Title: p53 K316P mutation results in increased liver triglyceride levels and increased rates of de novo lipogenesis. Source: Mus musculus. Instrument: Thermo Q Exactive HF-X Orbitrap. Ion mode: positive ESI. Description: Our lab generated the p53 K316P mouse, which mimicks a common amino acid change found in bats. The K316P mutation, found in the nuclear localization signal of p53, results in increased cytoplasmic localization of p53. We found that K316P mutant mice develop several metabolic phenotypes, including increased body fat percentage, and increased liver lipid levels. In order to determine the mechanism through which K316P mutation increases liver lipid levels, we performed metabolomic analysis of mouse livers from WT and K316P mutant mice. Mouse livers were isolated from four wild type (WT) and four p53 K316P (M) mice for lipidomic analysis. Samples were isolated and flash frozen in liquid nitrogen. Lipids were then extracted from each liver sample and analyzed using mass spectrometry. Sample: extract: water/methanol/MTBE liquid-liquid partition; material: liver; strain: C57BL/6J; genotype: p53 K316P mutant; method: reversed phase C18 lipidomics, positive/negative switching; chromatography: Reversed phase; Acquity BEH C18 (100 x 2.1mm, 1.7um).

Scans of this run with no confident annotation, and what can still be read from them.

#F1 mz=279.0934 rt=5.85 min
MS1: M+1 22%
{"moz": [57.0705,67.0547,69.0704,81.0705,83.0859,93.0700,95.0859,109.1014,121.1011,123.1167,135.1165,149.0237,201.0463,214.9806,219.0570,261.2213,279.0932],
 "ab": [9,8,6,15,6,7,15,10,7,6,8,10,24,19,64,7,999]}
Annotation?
Composition C18H16OP+; not identified further.

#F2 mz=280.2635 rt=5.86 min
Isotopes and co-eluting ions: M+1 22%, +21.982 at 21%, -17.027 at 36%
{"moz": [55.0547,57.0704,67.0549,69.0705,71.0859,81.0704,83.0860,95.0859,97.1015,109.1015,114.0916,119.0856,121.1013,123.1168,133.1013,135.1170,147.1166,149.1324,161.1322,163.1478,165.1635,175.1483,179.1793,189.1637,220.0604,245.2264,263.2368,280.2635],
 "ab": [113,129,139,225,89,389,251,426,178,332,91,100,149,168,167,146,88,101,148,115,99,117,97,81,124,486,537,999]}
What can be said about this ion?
Composition C18H34NO+; not identified further.
Assigned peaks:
  55.0547: C4H7+
  57.0704: C4H9+
  67.0549: C5H7+
  69.0705: C5H9+
  71.0859: C5H11+
  81.0704: C6H9+ loss of C12H25NO
  83.0860: C6H11+ loss of C12H23NO
  95.0859: C7H11+ loss of C11H23NO
  97.1015: C7H13+ loss of C11H21NO
  109.1015: C8H13+ loss of C10H21NO
  114.0916: C6H12NO+ loss of C12H22
  119.0856: C9H11+ loss of C9H23NO
  121.1013: C9H13+ loss of C9H21NO
  123.1168: C9H15+ loss of C9H19NO
  133.1013: C10H13+ loss of C8H21NO
  135.1170: C10H15+ loss of C8H19NO
  147.1166: C11H15+ loss of C7H19NO
  149.1324: C11H17+ loss of C7H17NO
  163.1478: C12H19+ loss of C6H15NO
  165.1635: C12H21+ loss of C6H13NO
  179.1793: C13H23+ loss of C5H11NO
  245.2264: C18H29+ loss of H2O + NH3
  280.2635: C18H34NO+ (precursor)

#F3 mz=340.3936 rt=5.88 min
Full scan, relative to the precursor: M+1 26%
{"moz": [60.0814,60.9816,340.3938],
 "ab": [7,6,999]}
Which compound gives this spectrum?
Tentative composition C23H50N+.
Assigned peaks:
  60.0814: C3H10N+
  340.3938: C23H50N+ (precursor)

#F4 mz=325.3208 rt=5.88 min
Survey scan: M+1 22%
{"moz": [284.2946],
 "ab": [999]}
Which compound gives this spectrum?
Tentative composition C20H41N2O+.

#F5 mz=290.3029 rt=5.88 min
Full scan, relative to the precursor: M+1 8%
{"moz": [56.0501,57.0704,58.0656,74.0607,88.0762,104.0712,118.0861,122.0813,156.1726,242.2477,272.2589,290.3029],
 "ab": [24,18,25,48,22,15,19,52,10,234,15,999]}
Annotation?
By mass alone: 88.0762 C4H10NO+, 74.0607 C3H8NO+, 58.0656 C3H8N+, 57.0704 C4H9+, 56.0501 C3H6N+. No confident formula. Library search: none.

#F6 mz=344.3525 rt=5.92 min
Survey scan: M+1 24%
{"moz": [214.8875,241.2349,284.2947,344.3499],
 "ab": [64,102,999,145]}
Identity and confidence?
Tentative composition C21H46NO2+.
Assigned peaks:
  284.2947: C18H38NO+ loss of C3H8O
  344.3499: C21H46NO2+ (precursor)

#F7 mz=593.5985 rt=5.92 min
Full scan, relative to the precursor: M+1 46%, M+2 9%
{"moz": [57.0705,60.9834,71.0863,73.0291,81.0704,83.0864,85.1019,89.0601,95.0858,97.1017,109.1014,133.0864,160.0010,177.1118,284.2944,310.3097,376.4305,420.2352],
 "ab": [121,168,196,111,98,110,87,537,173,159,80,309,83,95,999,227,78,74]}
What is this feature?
Tentative composition C38H77N2O2+.

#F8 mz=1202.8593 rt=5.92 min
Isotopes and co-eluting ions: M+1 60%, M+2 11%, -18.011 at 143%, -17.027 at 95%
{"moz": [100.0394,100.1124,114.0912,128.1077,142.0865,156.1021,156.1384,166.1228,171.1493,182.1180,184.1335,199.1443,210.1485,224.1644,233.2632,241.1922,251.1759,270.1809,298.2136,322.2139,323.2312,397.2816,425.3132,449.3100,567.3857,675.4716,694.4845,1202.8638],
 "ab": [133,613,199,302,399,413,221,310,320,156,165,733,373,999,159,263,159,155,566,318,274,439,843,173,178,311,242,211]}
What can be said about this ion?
By mass alone: 142.0865 C7H12NO2+, 128.1077 C7H14NO+, 100.1124 C6H14N+, 100.0394 C4H6NO2+. No confident formula. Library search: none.

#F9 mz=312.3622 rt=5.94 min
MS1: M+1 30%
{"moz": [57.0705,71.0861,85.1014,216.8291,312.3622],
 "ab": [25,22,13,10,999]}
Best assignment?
Tentative composition C21H46N+. Likely class: Organonitrogen compounds.
Assigned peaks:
  57.0705: C4H9+
  71.0861: C5H11+
  85.1014: C6H13+
  312.3622: C21H46N+ (precursor)

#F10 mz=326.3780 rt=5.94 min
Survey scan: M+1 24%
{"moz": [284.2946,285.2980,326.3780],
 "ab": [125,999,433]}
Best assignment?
Tentative composition C22H48N+. Much of the strong signal is not assigned to this ion.

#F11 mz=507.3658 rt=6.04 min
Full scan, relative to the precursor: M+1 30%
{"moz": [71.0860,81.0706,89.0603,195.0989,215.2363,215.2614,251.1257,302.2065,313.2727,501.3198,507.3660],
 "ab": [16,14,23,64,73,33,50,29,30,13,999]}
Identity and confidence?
Composition C28H52NaO6+; not identified further. This scan alone may not settle the call.

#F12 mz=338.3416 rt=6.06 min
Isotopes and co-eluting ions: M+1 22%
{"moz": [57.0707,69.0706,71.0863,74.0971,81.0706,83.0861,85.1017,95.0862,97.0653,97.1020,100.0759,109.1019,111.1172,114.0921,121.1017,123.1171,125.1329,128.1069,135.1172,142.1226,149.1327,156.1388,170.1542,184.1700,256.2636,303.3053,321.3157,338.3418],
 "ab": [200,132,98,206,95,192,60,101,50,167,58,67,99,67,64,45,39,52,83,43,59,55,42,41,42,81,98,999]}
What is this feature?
Probably FA 22:1 amide, C22H43NO, as [M+H]+.
Assigned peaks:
  57.0707: C4H9+
  69.0706: C5H9+
  71.0863: C5H11+
  74.0971: C4H12N+
  81.0706: C6H9+
  83.0861: C6H11+
  85.1017: C6H13+
  95.0862: C7H11+
  97.0653: C6H9O+
  97.1020: C7H13+
  100.0759: C5H10NO+
  109.1019: C8H13+
  111.1172: C8H15+
  114.0921: C6H12NO+
  121.1017: C9H13+
  123.1171: C9H15+
  125.1329: C9H17+
  128.1069: C7H14NO+
  135.1172: C10H15+
  142.1226: C8H16NO+ loss of C14H28
  149.1327: C11H17+ loss of C11H27NO
  156.1388: C9H18NO+ loss of C13H26
  170.1542: C10H20NO+ loss of C12H24
  184.1700: C11H22NO+ loss of C11H22
  256.2636: C16H34NO+ loss of C6H10
  303.3053: C22H39+ loss of H2O + NH3
  321.3157: C22H41O+ loss of NH3
  338.3418: C22H44NO+ (precursor)

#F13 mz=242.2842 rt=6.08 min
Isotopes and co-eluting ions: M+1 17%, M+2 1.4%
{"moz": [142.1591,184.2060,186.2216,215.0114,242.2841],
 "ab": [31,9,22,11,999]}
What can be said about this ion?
Tentatively Tetrabutylammonium, CCCC[N+](CCCC)(CCCC)CCCC or a related isomer (C16H36N, [M]+). Likely class: Organonitrogen compounds.
Possible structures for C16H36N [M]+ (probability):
  Tetrabutylammonium, CCCC[N+](CCCC)(CCCC)CCCC: 0.39
  something else: 0.61
Assigned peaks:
  142.1591: C9H20N+ loss of C7H16
  184.2060: C12H26N+ loss of C4H10
  186.2216: C12H28N+ loss of C4H8
  242.2841: C16H36N+ (precursor)

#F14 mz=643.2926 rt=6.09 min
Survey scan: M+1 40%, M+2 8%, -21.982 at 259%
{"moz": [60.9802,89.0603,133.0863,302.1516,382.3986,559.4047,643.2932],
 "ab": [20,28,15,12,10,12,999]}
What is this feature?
Likely formula C33H50O7P2 ([M+Na]+, ion C33H50NaO7P2+). Another ion of the same compound would help confirm this.
Assigned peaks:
  302.1516: C18H22O4+•
  643.2932: C33H50NaO7P2+ (precursor)

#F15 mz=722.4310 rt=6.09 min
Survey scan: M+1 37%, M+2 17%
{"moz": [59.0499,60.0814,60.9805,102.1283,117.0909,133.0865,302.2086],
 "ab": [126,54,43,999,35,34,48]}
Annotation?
By mass alone: 102.1283 C6H16N+, 60.0814 C3H10N+, 59.0499 C3H7O+. No confident formula. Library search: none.

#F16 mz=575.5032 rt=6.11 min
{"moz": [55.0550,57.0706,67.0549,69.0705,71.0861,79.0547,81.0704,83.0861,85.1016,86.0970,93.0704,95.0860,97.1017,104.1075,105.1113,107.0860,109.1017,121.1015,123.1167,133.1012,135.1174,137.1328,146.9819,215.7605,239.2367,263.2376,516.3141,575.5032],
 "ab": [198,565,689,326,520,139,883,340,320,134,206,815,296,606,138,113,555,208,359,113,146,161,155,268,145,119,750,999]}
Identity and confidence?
By mass alone: 137.1328 C10H17+, 135.1174 C10H15+, 133.1012 C10H13+, 123.1167 C9H15+, 121.1015 C9H13+, 109.1017 C8H13+, 107.0860 C8H11+, 104.1075 C5H14NO+, 97.1017 C7H13+, 95.0860 C7H11+, 93.0704 C7H9+, 86.0970 C5H12N+, 85.1016 C6H13+, 83.0861 C6H11+, 81.0704 C6H9+, 79.0547 C6H7+, 71.0861 C5H11+, 69.0705 C5H9+, 67.0549 C5H7+, 57.0706 C4H9+, 55.0550 C4H7+. Often a marker: 104.1075 (choline), 86.0970 (leucine or isoleucine immonium); isomers are possible. No confident formula. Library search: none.

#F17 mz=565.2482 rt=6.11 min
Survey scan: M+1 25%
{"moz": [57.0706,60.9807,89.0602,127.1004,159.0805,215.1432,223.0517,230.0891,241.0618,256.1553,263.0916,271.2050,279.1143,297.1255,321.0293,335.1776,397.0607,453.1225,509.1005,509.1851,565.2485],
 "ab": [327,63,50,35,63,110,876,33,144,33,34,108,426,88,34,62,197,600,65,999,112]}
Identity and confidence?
Tentative composition C29H43O7P2+.
Assigned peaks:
  57.0706: C4H9+
  159.0805: C11H11O+
  215.1432: C15H19O+
  279.1143: C8H25O6P2+
  297.1255: C15H22O4P+
  335.1776: C19H28O3P+
  397.0607: C17H19O7P2+ loss of C12H24
  453.1225: C21H27O7P2+ loss of C8H16
  509.1851: C25H35O7P2+ loss of C4H8
  565.2485: C29H43O7P2+ (precursor)

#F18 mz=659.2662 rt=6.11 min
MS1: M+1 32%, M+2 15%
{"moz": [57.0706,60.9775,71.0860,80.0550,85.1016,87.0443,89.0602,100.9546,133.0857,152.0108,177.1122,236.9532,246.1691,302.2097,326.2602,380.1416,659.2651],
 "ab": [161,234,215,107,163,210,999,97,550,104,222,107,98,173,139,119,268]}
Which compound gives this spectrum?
Likely formula C33H50O7P2 ([M+K]+, ion C33H50KO7P2+). Likely class: Benzene and substituted derivatives. Another ion of the same compound would help confirm this.
Assigned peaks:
  57.0706: C4H9+
  71.0860: C5H11+
  85.1016: C6H13+
  87.0443: C4H7O2+
  152.0108: C7H4O4+•
  659.2651: C33H50KO7P2+ (precursor)

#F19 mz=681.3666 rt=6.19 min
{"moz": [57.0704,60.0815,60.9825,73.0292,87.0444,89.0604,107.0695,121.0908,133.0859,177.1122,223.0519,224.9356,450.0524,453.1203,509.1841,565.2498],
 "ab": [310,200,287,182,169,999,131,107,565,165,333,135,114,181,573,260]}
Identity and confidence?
By mass alone: 89.0604 C4H9O2+, 87.0444 C4H7O2+, 73.0292 C3H5O2+, 60.0815 C3H10N+, 57.0704 C4H9+. Often a marker: 89.0604 (polyethylene glycol unit); isomers are possible. No confident formula. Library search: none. The spectrum may be mixed.
